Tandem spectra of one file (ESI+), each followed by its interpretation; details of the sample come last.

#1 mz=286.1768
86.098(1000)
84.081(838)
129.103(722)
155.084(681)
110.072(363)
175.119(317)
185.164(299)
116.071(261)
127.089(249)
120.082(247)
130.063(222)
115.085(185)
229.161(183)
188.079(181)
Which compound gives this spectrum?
Ion formula probably C13H24N3O4+. This scan alone may not settle the call. Eluted at 95 s.

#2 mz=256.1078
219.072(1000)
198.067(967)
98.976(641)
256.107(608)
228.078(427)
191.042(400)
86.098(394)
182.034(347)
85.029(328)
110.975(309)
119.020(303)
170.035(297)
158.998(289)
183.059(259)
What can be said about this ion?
Ion formula probably C14H14N3O2+. May be an in-source fragment. Some main peaks are unassigned, so the spectrum may be mixed. Eluted at 111 s.

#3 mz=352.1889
120.082(1000) C8H10N+
219.150(719) C13H19N2O+
84.082(707) C5H10N+
86.097(560) C5H12N+
110.073(303)
129.105(256)
121.086(247)
84.044(220) C4H6NO+
136.078(204)
247.144(191) C14H19N2O2+
249.161(185) C14H21N2O2+
247.110(172) C16H13N3+•
195.077(135) C9H11N2O3+
205.115(125)
Annotation?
Ion formula probably C17H26N3O5+. This scan alone may not settle the call. Confidence 0.79. Eluted at 99 s.
Candidates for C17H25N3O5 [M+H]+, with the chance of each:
  Tyr-Leu-Gly, CC(C)CC(NC(=O)C(N)Cc1ccc(O)cc1)C(=O)NCC(=O)O: 7%
  Tyr-Ile-Gly, CCC(C)C(NC(=O)C(N)Cc1ccc(O)cc1)C(=O)NCC(=O)O: 5%
  Tyr-Ala-Val, CC(NC(=O)C(N)Cc1ccc(O)cc1)C(=O)NC(C(=O)O)C(C)C: 4%
  none of these: 84%

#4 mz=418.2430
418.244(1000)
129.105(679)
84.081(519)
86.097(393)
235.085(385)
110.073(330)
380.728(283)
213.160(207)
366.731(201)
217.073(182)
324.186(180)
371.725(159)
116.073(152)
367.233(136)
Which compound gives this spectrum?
Ion formula probably C20H36NO8+. This spectrum alone may not be enough to confirm it. Eluted at 94 s.

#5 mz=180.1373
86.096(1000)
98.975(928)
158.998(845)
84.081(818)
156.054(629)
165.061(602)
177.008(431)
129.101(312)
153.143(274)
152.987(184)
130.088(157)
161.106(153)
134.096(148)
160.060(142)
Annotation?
Ion formula probably C11H18NO+. May be an in-source fragment. Some main peaks are unassigned, so the spectrum may be mixed. Eluted at 119 s.

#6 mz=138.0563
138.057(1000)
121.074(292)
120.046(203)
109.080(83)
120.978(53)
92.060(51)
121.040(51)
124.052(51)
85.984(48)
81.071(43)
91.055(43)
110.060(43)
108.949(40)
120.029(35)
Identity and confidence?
Losses from the precursor: H2O to 120.046, CO to 110.060. Low-mass fragments fit 91.055 C7H7+. Eluted at 105 s.

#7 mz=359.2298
86.097(1000) C5H12N+
199.182(628) C11H23N2O+
129.102(342) C6H13N2O+
227.179(300)
246.146(298) C10H20N3O4+
133.061(222) C4H9N2O3+
84.081(196) C5H10N+
359.230(132) C16H31N4O5+ precursor
357.238(129)
130.066(125) C9H8N+
110.072(120) C5H8N3+
156.080(85)
327.162(85)
136.062(84)
Annotation?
Ion formula probably C16H31N4O5+. Confidence 0.61. Eluted at 94 s.
Candidates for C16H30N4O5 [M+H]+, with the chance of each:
  Ile-Ile-Asn, CCC(C)C(N)C(=O)NC(C(=O)NC(CC(N)=O)C(=O)O)C(C)CC: 12%
  Ile-Leu-Asn, CCC(C)C(N)C(=O)NC(CC(C)C)C(=O)NC(CC(N)=O)C(=O)O: 10%
  Leu-Ile-Asn, CCC(C)C(NC(=O)C(N)CC(C)C)C(=O)NC(CC(N)=O)C(=O)O: 9%
  none of these: 69%

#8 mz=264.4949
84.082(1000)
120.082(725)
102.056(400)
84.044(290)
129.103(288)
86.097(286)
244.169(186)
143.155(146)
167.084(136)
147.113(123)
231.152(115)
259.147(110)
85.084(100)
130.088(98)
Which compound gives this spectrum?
No confident match or formula. Eluted at 123 s.

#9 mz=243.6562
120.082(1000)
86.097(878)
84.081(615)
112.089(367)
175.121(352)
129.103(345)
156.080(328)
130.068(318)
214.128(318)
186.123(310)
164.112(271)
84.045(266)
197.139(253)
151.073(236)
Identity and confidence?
No confident match or formula. Eluted at 97 s.

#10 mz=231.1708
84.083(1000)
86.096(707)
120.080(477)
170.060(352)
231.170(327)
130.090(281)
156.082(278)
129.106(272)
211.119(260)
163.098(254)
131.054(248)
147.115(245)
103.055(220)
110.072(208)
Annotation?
Ion formula probably C11H23N2O3+. Some main peaks are unassigned, so the spectrum may be mixed. Eluted at 104 s.

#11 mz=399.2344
399.236(1000) C17H31N6O5+ precursor
86.097(335) C5H12N+
84.082(212) C5H10N+
85.029(128) C4H5O2+
120.083(123)
175.121(121)
110.073(103)
185.092(102) C8H13N2O3+
215.142(95) C13H17N3+•
129.101(87)
145.050(85) C6H9O4+
197.129(83) C10H17N2O2+
116.072(75) C5H10NO2+
158.094(73)
Best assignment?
Ion formula probably C17H31N6O5+. Confidence 0.53. Eluted at 117 s.

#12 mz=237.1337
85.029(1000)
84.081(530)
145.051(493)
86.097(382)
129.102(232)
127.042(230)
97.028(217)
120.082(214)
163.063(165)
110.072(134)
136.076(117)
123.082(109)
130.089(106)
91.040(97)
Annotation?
Low-mass fragments fit 136.076 C8H10NO+, 120.082 C8H10N+, 91.040 C3H7O3+, 86.097 C5H12N+, 84.081 C5H10N+. Commonly read as 120.082 (phenylalanine immonium), 86.097 (leucine or isoleucine immonium), 84.081 (lysine or pipecolate immonium), though other structures fit. Eluted at 110 s.

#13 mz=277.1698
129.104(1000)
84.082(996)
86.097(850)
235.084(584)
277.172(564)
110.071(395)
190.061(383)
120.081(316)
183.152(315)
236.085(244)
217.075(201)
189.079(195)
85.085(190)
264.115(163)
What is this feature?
Low-mass fragments fit 120.081 C8H10N+, 86.097 C5H12N+, 84.082 C5H10N+. Commonly read as 120.081 (phenylalanine immonium), 86.097 (leucine or isoleucine immonium), 84.082 (lysine or pipecolate immonium), though other structures fit. Eluted at 102 s.

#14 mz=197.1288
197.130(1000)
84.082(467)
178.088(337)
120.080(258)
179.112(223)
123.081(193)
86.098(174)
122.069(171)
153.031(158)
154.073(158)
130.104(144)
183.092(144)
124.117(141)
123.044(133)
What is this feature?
Ion formula probably C10H17N2O2+. Eluted at 108 s.

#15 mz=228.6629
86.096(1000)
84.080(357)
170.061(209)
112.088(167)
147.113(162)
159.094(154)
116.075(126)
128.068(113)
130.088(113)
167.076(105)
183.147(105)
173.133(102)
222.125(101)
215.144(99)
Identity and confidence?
No confident match or formula. Eluted at 98 s.

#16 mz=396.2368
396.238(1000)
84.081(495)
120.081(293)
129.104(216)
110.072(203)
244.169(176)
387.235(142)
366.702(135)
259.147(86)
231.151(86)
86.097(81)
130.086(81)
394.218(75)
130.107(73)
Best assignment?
Low-mass fragments fit 120.081 C8H10N+, 86.097 C5H12N+, 84.081 C5H10N+. Commonly read as 120.081 (phenylalanine immonium), 86.097 (leucine or isoleucine immonium), 84.081 (lysine or pipecolate immonium), though other structures fit. Eluted at 124 s.

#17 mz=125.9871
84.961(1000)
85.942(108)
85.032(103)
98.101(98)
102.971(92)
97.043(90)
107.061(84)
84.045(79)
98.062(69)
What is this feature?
Likely inorganic or metal-containing ion. This scan alone may not settle the call. Confidence 0.78. Eluted at 95 s.

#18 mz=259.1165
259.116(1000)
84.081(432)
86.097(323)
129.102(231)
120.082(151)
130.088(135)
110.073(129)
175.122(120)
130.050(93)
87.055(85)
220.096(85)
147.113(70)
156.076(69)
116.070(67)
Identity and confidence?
Low-mass fragments fit 120.082 C8H10N+, 116.070 C5H10NO2+, 87.055 C3H7N2O+, 86.097 C5H12N+, 84.081 C5H10N+. Commonly read as 120.082 (phenylalanine immonium), 86.097 (leucine or isoleucine immonium), 84.081 (lysine or pipecolate immonium), though other structures fit. Eluted at 109 s.

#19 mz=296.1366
164.094(1000) C7H10N5+
296.137(249) C12H18N5O4+ precursor
84.082(199) C5H10N+
86.096(150) C5H12N+
129.102(144) C6H13N2O+
120.081(124) C8H10N+
136.068(97)
110.073(94)
165.096(65)
175.120(55) C6H15N4O2+
182.085(52)
116.069(47)
84.044(43) C4H6NO+
149.106(41)
Identity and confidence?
Tentatively N6,N6-Dimethyladenosine, CN(C)c1ncnc2c1ncn2C1OC(CO)C(O)C1O (C12H17N5O4, [M+H]+). Confidence 0.62. Eluted at 123 s.
Candidates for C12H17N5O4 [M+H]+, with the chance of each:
  N6,N6-Dimethyladenosine, CN(C)c1ncnc2c1ncn2C1OC(CO)C(O)C1O: 62%
  none of these: 38%

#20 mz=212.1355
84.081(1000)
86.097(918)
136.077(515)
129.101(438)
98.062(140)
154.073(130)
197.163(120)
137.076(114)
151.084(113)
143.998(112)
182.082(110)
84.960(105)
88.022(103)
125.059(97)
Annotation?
Low-mass fragments fit 86.097 C5H12N+, 84.081 C5H10N+. Commonly read as 86.097 (leucine or isoleucine immonium), 84.081 (lysine or pipecolate immonium), though other structures fit. Eluted at 123 s.

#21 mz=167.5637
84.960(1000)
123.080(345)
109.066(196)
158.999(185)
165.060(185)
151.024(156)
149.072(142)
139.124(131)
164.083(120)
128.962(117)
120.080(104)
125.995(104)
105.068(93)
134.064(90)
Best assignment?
Unassigned. Eluted at 110 s.

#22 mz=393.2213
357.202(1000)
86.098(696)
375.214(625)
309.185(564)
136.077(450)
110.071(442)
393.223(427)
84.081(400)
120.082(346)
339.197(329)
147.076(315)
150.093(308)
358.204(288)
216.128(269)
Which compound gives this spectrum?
Ion formula probably C17H33N2O8+. This scan alone may not settle the call. Eluted at 104 s.

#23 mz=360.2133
86.097(1000) C5H12N+
199.184(748)
129.105(545)
84.081(341) C5H10N+
247.131(321) C13H17N3O2+•
227.178(295)
110.073(268)
120.082(178) C8H10N+
156.078(137)
176.122(132)
175.128(126)
130.050(107) C5H8NO3+
84.044(105) C4H6NO+
235.084(104)
What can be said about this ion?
Ion formula probably C16H30N3O6+. Confidence 0.58. Eluted at 118 s.
Candidates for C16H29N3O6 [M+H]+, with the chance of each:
  Leu-Leu-Asp, CC(C)CC(N)C(=O)NC(CC(C)C)C(=O)NC(CC(=O)O)C(=O)O: 14%
  Ile-Ile-Asp, CCC(C)C(N)C(=O)NC(C(=O)NC(CC(=O)O)C(=O)O)C(C)CC: 10%
  Leu-Ile-Asp, CCC(C)C(NC(=O)C(N)CC(C)C)C(=O)NC(CC(=O)O)C(=O)O: 8%
  Ile-Leu-Asp, CCC(C)C(N)C(=O)NC(CC(C)C)C(=O)NC(CC(=O)O)C(=O)O: 8%
  N-(tert-butoxycarbonyl)-isoleucyl-glutamine, CCC(C)C(NC(=O)OC(C)(C)C)C(=O)NC(CCC(N)=O)C(=O)O: 4%
  none of these: 56%

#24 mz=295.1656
84.082(1000) C5H10N+
86.097(946) C5H12N+
129.102(821) C6H13N2O+
110.071(536)
120.082(502) C8H10N+
87.101(189)
253.093(171)
147.111(167)
156.077(153)
237.109(149)
123.079(135)
121.083(131)
136.079(127)
138.068(127) C8H10O2+•
What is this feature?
Ion formula probably C15H23N2O4+. Confidence 0.58. Eluted at 106 s.

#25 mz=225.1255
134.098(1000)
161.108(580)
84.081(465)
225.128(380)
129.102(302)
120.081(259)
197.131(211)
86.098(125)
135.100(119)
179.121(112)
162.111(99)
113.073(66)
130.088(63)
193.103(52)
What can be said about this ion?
Losses from the precursor: CO to 197.131, CH2O2 to 179.121. Low-mass fragments fit 120.081 C8H10N+, 84.081 C5H10N+. Commonly read as 120.081 (phenylalanine immonium), 84.081 (lysine or pipecolate immonium), though other structures fit. Eluted at 116 s.

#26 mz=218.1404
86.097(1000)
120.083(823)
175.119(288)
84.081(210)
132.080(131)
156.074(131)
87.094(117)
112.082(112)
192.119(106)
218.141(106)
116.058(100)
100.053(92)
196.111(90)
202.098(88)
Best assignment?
Ion formula C10H20NO4+; adduct and structure open. This scan alone may not settle the call. Eluted at 104 s.

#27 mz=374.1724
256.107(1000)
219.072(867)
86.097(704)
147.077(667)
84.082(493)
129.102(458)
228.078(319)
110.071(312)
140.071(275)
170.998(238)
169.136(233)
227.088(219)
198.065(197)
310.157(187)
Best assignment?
Losses from the precursor: CH2O2 + H2O to 310.157. Low-mass fragments fit 110.071 C5H8N3+, 86.097 C5H12N+, 84.082 C5H10N+. Commonly read as 110.071 (histidine immonium), 86.097 (leucine or isoleucine immonium), 84.082 (lysine or pipecolate immonium), though other structures fit. Eluted at 118 s.

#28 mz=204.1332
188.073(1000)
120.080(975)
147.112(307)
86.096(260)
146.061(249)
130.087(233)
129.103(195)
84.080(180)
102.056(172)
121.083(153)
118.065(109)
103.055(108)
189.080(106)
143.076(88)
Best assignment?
Ion formula probably C8H18N3O3+. This spectrum alone may not be enough to confirm it. Eluted at 103 s.

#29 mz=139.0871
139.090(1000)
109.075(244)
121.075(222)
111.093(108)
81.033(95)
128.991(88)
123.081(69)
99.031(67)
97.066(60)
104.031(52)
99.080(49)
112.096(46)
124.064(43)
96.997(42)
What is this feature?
Losses from the precursor: H2O to 121.075, CO to 111.093. Eluted at 109 s.

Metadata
Source: Eggerthella lenta
Acquired on: maXis
Preparation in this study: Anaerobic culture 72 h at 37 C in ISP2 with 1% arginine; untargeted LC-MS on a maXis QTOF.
Strain: A2
Medium: ISP2 with 1% arginine
Method: maXis
Time: 72 h
Setting: anaerobic, 37 C
Dataset: UCSF E lenta cultures of 30 isolates
